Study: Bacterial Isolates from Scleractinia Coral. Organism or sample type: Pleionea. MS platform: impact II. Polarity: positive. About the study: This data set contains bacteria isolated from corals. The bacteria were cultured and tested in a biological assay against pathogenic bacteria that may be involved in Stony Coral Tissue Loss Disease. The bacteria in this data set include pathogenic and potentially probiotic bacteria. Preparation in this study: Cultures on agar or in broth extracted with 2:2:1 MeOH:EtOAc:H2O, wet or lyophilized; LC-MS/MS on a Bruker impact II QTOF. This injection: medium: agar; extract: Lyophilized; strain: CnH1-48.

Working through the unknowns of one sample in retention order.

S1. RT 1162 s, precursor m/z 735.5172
  81.070:15 C6H9+
  83.085:14 C6H11+
  95.085:28 C7H11+
  97.101:13 C7H13+
  109.101:17 C8H13+
  123.117:9 C9H15+
  313.274:9 C19H37O3+
  325.275:8 C20H37O3+
  561.487:7 C36H65O4+ (C3H11O6P lost)
  563.503:100 C36H67O4+ (C3H9O6P lost)
Identity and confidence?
Ion formula probably C39H76O10P+. (p = 0.69)

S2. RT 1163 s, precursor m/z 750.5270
  81.070:41 C6H9+
  95.085:73 C7H11+
  109.101:66 C8H13+
  123.117:34 C9H15+
  180.138:74 C11H18NO+
  327.290:38 C20H39O3+
  481.387:38 C29H53O5+
  575.503:100 C37H67O4+ (C2H10NO6P lost)
  604.396:81 C31H59NO8P+ (C8H18O2 lost)
  716.521:77
Best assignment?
Ion formula probably C39H77NO10P+. (p = 0.50)

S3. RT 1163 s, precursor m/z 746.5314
  81.070:42 C6H9+
  95.085:66 C7H11+
  109.101:69 C8H13+
  169.122:40 C10H17O2+
  237.221:39 C16H29O+
  575.503:54 C37H67O4+ (C3H10NO5P lost)
  587.503:87 C38H67O4+ (C2H10NO5P lost)
  603.498:33 C38H67O5+ (C2H10NO4P lost)
  728.520:100 C40H75NO8P+ (H2O lost)
  744.515:99
What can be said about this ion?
Likely formula C40H76NO9P ([M+H]+, ion C40H77NO9P+). (p = 0.72)

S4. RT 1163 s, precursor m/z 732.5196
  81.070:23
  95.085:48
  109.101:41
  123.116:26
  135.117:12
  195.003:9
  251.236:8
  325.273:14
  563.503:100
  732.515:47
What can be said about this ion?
By mass alone: 135.117 C10H15+, 123.116 C9H15+, 109.101 C8H13+, 95.085 C7H11+, 81.070 C6H9+. Candidate ion formulas, none certain: C46H70NO6+ (94% of fragment height). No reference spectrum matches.

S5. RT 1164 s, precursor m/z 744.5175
  81.069:17 C6H9+
  95.085:38 C7H11+
  109.101:39 C8H13+
  169.122:40 C10H17O2+
  237.221:34 C16H29O+
  339.289:17 C21H39O3+
  587.502:43 C38H67O4+ (C2H8NO5P lost)
  603.498:27 C38H67O5+ (C2H8NO4P lost)
  728.522:51
  744.515:100 C40H75NO9P+ precursor
Which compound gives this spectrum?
Ion formula probably C40H75NO9P+. (p = 0.65)

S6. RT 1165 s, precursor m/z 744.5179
  81.070:19 C6H9+
  95.085:34 C7H11+
  109.101:37 C8H13+
  169.122:33 C10H17O2+
  237.221:31 C16H29O+
  265.216:16 C17H29O2+
  587.503:31 C38H67O4+ (C2H8NO5P lost)
  603.498:30 C38H67O5+ (C2H8NO4P lost)
  728.521:38
  744.516:100 C40H75NO9P+ precursor
Identity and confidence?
Ion formula probably C40H75NO9P+. (p = 0.65)

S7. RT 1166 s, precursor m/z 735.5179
  81.070:14 C6H9+
  95.085:27 C7H11+
  97.101:11 C7H13+
  109.101:18 C8H13+
  123.117:9 C9H15+
  135.117:8 C10H15+
  325.273:9 C20H37O3+
  563.503:100 C36H67O4+ (C3H9O6P lost)
  575.503:9 C37H67O4+ (C2H9O6P lost)
  716.522:10
Best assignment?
Ion formula probably C39H76O10P+. (p = 0.69)

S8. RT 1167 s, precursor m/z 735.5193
  81.070:22 C6H9+
  83.085:18 C6H11+
  95.086:40 C7H11+
  97.101:17 C7H13+
  109.101:24 C8H13+
  123.117:14 C9H15+
  325.274:12 C20H37O3+
  563.503:100 C36H67O4+ (C3H9O6P lost)
  575.503:17 C37H67O4+ (C2H9O6P lost)
  716.521:16
Best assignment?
Ion formula probably C39H76O10P+. (p = 0.69)

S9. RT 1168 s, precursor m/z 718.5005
  81.070:15 C6H9+
  95.086:33 C7H11+
  109.101:31 C8H13+
  123.117:16 C9H15+
  139.112:10 C9H15O+
  237.221:12 C16H29O+
  265.217:19 C17H29O2+
  575.503:17 C37H67O4+ (CH6NO5P lost)
  577.484:34 C36H65O5+ (C2H8NO4P lost)
  718.501:100 C38H73NO9P+ precursor
What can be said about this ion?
Ion formula probably C38H73NO9P+. (p = 0.50)

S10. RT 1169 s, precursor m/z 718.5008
  81.070:19 C6H9+
  95.086:35 C7H11+
  109.101:27 C8H13+
  123.116:19 C9H15+
  169.123:11 C10H17O2+
  265.217:17 C17H29O2+
  575.503:24 C37H67O4+ (CH6NO5P lost)
  577.482:34 C36H65O5+ (C2H8NO4P lost)
  716.522:16
  718.501:100 C38H73NO9P+ precursor
What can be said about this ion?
Ion formula probably C38H73NO9P+. (p = 0.50)

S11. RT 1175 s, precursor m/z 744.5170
  81.070:13 C6H9+
  95.085:33 C7H11+
  109.101:27 C8H13+
  121.100:14 C9H13+
  169.123:12 C10H17O2+
  237.222:14 C16H29O+
  265.216:22 C17H29O2+
  339.290:11 C21H39O3+
  603.498:30 C38H67O5+ (C2H8NO4P lost)
  744.517:100 C40H75NO9P+ precursor
Annotation?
Ion formula probably C40H75NO9P+. (p = 0.65)

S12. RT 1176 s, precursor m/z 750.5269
  81.070:36 C6H9+
  95.085:58 C7H11+
  109.101:66 C8H13+
  123.117:26 C9H15+
  180.138:30 C11H18NO+
  327.290:36 C20H39O3+
  481.389:100 C29H53O5+
  575.504:85 C37H67O4+ (C2H10NO6P lost)
  604.397:39 C31H59NO8P+ (C8H18O2 lost)
  716.522:58
What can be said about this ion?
Ion formula probably C39H77NO10P+. (p = 0.50)

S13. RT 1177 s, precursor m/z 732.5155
  81.070:20 C6H9+
  95.085:34 C7H11+
  97.101:14 C7H13+
  109.101:28 C8H13+
  123.117:18 C9H15+
  292.263:10 C19H34NO+
  563.503:30 C36H67O4+ (C3H8NO5P lost)
  575.503:89 C37H67O4+ (C2H8NO5P lost)
  716.521:100
  732.516:14 C39H75NO9P+ precursor
What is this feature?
Ion formula probably C39H75NO9P+. (p = 0.80)

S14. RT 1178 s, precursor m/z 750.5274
  81.070:35 C6H9+
  95.085:62 C7H11+
  109.101:65 C8H13+
  123.116:26 C9H15+
  180.138:29 C11H18NO+
  327.289:36 C20H39O3+
  481.388:100 C29H53O5+
  575.504:83 C37H67O4+ (C2H10NO6P lost)
  604.397:32 C31H59NO8P+ (C8H18O2 lost)
  716.522:54
What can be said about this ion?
Ion formula probably C39H77NO10P+. (p = 0.50)

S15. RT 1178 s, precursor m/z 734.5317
  81.070:26 C6H9+
  83.085:19 C6H11+
  95.085:51 C7H11+
  97.101:19 C7H13+
  109.101:38 C8H13+
  123.117:23 C9H15+
  327.289:13 C20H39O3+
  563.503:100 C36H67O4+ (C3H10NO5P lost)
  575.503:100 C37H67O4+ (C2H10NO5P lost)
  716.521:99 C39H75NO8P+ (H2O lost)
Best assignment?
Ion formula probably C39H77NO9P+. (p = 0.53)
